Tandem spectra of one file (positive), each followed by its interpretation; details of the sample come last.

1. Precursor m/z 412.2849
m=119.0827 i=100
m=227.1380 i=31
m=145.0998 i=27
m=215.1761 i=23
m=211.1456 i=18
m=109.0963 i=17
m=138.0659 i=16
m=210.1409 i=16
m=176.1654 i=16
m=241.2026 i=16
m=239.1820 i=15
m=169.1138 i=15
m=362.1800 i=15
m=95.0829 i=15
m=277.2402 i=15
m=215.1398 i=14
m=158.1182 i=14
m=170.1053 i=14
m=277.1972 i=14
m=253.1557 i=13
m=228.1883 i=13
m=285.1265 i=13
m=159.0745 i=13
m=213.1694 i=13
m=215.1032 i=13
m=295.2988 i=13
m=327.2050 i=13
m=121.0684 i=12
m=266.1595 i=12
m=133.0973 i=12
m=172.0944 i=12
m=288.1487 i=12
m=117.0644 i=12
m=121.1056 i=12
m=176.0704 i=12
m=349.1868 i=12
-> Ion formula probably C26H38NO3+. Much of the strong signal is not assigned to this ion. RT 304 s.

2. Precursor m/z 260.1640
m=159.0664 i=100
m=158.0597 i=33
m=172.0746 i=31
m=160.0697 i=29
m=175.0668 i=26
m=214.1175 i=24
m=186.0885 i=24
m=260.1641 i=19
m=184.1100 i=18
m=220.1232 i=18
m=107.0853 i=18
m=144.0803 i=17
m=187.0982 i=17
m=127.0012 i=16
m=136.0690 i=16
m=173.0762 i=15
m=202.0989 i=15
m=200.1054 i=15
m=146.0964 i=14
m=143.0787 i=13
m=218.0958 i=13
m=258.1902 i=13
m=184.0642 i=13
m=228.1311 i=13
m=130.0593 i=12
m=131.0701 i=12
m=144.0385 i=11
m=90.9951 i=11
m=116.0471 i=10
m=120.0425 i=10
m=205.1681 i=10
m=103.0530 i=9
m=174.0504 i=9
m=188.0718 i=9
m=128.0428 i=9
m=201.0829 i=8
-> C16H22NO2+; most likely C16H21NO2 as [M+H]+. No structure assigned. Much of the strong signal is not assigned to this ion. RT 333 s.

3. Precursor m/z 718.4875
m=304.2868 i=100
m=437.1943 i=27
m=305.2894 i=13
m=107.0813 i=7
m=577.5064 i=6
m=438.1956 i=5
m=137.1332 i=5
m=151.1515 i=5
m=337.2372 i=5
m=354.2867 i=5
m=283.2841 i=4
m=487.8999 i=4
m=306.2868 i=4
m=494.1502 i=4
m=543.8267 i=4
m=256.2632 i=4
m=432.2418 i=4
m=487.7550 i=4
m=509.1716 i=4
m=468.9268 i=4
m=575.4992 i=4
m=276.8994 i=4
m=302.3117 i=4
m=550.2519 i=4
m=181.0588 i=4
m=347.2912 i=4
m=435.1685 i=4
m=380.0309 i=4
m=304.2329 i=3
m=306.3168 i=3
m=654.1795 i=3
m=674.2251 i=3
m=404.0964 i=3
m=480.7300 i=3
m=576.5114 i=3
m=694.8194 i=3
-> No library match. No formula scored well. Small ions: 137.1332 C10H17+, 107.0813 C3H11N2O2+. RT 363 s.

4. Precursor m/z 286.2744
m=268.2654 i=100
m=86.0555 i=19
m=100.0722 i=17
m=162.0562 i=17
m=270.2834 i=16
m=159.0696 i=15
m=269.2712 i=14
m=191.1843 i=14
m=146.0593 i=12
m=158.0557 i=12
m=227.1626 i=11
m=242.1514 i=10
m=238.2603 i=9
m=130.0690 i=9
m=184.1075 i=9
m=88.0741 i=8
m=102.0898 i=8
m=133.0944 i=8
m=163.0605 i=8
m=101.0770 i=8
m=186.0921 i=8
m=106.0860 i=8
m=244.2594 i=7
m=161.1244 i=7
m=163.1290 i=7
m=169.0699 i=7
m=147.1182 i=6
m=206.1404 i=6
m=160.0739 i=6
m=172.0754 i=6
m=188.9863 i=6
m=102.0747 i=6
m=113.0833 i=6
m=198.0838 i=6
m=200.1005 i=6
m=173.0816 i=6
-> Composition C17H36NO2+; not identified further. RT 367 s.

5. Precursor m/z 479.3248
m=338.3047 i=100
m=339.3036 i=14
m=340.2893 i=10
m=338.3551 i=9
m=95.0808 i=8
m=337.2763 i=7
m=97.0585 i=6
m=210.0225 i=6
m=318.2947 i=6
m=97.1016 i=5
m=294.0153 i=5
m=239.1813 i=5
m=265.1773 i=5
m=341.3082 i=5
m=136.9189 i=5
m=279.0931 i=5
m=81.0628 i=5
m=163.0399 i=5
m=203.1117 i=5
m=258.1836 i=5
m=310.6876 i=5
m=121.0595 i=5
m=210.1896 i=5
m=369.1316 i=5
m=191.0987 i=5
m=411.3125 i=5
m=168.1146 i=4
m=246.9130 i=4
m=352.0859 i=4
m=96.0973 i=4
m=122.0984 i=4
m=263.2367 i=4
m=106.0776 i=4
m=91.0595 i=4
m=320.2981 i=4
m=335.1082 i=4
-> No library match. No formula scored well. Mass differences fit C2H8NO4P to 338.3047. Small ions: 97.1016 C7H13+. RT 386 s.

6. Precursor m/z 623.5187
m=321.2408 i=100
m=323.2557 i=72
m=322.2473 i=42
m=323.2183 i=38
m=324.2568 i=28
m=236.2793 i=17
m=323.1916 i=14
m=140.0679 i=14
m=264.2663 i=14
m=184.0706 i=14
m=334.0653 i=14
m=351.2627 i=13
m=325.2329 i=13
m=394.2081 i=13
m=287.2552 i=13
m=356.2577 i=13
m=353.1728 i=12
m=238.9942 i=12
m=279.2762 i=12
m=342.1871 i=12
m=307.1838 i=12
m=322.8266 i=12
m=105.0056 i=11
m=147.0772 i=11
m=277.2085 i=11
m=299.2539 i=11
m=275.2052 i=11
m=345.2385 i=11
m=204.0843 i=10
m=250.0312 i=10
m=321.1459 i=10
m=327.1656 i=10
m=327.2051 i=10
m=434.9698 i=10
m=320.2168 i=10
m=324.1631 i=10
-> Ion formula probably C36H72NaO6+. This scan alone may not settle the call. RT 461 s.

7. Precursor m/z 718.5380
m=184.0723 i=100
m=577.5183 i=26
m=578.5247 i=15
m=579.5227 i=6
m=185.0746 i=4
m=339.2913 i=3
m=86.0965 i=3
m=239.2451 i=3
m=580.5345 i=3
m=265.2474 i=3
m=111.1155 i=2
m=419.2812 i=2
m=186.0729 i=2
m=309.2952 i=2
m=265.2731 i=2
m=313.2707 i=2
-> Composition C39H77NO8P+; not identified further. Likely class: Glycerophospholipids. This scan alone may not settle the call. (p = 0.98). RT 527 s.
Fragment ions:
- m/z 578.5247 C33H73NO4P+
- m/z 577.5183 C37H69O4+

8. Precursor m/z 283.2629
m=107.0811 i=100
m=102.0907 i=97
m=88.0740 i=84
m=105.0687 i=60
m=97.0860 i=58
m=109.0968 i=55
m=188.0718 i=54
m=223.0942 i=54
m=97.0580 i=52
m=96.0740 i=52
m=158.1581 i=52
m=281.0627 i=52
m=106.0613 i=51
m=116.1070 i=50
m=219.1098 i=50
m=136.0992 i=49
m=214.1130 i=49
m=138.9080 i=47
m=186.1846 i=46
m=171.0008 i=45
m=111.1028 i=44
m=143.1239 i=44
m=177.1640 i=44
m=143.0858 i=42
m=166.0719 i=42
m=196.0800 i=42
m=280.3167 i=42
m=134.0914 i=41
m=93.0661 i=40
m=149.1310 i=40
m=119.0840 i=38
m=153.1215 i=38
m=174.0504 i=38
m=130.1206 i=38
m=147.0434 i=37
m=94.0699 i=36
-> Ion formula probably C18H35O2+. Much of the strong signal is not assigned to this ion. RT 547 s.

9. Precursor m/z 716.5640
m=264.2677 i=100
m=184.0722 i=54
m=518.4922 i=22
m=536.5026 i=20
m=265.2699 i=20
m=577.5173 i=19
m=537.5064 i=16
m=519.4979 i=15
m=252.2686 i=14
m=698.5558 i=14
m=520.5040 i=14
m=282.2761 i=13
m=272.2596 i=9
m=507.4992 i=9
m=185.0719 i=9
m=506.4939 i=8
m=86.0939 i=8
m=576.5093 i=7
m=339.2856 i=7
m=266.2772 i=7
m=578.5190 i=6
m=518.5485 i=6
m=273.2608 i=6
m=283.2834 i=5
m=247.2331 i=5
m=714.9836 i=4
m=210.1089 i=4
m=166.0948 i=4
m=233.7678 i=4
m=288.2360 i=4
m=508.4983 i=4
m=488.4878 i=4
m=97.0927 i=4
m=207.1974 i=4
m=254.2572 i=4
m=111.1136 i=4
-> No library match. No formula scored well. Mass differences fit H2O to 698.5558, C6H12O6 to 536.5026. RT 649 s.

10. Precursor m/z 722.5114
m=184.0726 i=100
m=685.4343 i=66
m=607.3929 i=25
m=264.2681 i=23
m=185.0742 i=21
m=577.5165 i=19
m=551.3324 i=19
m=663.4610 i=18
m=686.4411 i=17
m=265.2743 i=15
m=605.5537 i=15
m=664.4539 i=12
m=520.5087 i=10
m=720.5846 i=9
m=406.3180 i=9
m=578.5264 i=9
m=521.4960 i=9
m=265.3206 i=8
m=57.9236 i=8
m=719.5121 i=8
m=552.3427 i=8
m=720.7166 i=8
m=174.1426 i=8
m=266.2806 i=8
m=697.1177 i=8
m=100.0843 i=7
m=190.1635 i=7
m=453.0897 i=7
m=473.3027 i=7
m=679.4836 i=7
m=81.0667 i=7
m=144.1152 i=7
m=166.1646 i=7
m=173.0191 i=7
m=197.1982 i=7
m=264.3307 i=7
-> Ion formula probably C39H74NNaO7P+. This ion alone may not settle the call. (p = 0.80). RT 652 s.
Fragment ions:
- m/z 663.4610 C36H67NNaO6P+•
- m/z 607.3929 C32H59NNaO6P+•
- m/z 552.3427 C28H52NNaO6P+
- m/z 551.3324 C28H51NNaO6P+•
- m/z 264.2681 C18H34N+

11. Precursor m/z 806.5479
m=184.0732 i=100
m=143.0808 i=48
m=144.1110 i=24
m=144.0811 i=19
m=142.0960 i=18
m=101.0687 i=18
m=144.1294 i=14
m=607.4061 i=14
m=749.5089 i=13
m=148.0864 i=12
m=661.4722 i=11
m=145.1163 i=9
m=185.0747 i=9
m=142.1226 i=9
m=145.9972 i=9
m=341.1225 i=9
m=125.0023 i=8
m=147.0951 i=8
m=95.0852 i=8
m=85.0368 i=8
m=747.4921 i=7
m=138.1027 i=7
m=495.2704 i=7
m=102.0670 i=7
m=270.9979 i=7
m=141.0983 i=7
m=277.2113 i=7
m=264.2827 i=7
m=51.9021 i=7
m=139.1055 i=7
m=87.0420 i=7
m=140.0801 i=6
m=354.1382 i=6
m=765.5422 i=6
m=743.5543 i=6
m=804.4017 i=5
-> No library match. No formula scored well. Small ions: 148.0864 C8H10N3+, 144.0811 C10H10N+, 143.0808 C6H11N2O2+, 95.0852 C7H11+. RT 668 s.

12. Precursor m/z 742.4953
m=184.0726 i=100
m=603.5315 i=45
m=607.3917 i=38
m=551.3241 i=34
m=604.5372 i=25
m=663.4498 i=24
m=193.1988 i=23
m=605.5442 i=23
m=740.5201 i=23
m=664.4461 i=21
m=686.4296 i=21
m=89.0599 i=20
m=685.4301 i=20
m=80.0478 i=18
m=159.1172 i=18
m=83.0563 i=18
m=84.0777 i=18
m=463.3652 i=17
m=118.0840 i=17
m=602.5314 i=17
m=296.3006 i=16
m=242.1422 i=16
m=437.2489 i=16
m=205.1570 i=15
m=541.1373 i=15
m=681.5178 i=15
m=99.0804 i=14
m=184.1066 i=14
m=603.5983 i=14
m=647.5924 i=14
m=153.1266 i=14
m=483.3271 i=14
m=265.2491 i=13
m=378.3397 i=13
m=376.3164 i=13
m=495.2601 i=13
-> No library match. No formula scored well. Mass differences fit C4H8 to 686.4296, C6H6 to 664.4461. Small ions: 159.1172 C12H15+, 89.0599 C4H9O2+. Commonly read as 89.0599 (polyethylene glycol unit), though other structures fit. RT 671 s.

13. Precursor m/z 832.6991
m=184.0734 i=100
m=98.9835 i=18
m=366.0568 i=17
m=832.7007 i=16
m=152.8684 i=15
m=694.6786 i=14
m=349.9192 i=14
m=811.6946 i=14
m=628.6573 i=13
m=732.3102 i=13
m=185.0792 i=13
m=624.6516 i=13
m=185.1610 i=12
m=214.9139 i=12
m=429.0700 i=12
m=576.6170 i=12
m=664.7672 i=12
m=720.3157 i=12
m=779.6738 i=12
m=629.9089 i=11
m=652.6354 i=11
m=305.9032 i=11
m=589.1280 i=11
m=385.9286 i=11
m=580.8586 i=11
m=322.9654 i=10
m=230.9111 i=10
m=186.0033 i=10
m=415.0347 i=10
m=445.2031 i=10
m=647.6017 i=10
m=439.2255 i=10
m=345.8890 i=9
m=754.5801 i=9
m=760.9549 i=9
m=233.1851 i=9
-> Ion formula probably C47H96N2O7P+. The selected precursor is its M+1 isotope peak. RT 810 s.

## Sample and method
Study organism: Pseudomonas aeruginosa group
Mass spectrometer: maXis
Study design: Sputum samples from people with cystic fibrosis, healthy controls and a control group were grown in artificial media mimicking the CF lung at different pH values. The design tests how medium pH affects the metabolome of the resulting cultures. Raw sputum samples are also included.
Setting: pH 7.5
Material: sputum culture in artificial CF medium
Health: cystic fibrosis
Title: WinCF pH Experiments
